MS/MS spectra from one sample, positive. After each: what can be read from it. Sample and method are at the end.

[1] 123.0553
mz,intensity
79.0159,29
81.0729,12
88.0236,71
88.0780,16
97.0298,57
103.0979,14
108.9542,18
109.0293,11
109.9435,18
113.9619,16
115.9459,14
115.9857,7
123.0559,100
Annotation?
Best ion formula, uncertain: C6H7N2O+. This scan alone may not settle the call. Some main peaks are unassigned, so the spectrum may be mixed. tR 90 s.

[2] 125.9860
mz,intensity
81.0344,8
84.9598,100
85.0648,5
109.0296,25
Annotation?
Likely inorganic or metal-containing ion. Confidence 0.80. tR 20 s.

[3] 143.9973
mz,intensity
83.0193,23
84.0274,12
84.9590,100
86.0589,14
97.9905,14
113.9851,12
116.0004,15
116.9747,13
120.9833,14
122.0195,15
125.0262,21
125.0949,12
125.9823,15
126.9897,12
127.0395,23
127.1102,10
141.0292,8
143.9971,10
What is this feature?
No formula scored well. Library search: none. tR 52 s.

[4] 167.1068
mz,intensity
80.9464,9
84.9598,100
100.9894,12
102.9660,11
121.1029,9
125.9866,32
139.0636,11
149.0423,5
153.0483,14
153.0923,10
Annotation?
Best ion formula, uncertain: C10H15O2+. Some main peaks are unassigned, so the spectrum may be mixed. tR 47 s.

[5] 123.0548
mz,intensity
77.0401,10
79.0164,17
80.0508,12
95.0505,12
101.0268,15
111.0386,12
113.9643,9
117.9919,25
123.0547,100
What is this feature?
The ion is C6H7N2O+. This scan alone may not settle the call. tR 59 s.

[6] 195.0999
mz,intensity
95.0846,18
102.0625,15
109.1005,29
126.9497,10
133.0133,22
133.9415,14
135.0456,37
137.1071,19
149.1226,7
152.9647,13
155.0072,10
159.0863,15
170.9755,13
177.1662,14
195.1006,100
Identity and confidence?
Precursor loses C3H2O3 to 109.1005. Small ions: 137.1071 C8H13N2+, 109.1005 C8H13+, 95.0846 C7H11+. No formula scored well. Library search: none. tR 20 s.

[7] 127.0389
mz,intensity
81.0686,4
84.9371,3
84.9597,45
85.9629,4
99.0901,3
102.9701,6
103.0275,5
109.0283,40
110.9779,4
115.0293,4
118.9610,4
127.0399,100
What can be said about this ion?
Best ion formula, uncertain: C6H7O3+. tR 37 s.

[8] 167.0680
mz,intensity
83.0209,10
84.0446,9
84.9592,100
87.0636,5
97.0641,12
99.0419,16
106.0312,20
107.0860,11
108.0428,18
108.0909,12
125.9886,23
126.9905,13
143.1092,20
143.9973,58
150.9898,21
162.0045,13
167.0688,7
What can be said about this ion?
No formula scored well. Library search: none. tR 43 s.

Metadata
Mass spectrometer: maXis 4G
Study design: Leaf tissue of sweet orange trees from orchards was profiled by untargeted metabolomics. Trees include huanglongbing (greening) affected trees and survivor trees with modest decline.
Sample metadata: method: maXis 4G LC-MS; run type: blank
Dataset: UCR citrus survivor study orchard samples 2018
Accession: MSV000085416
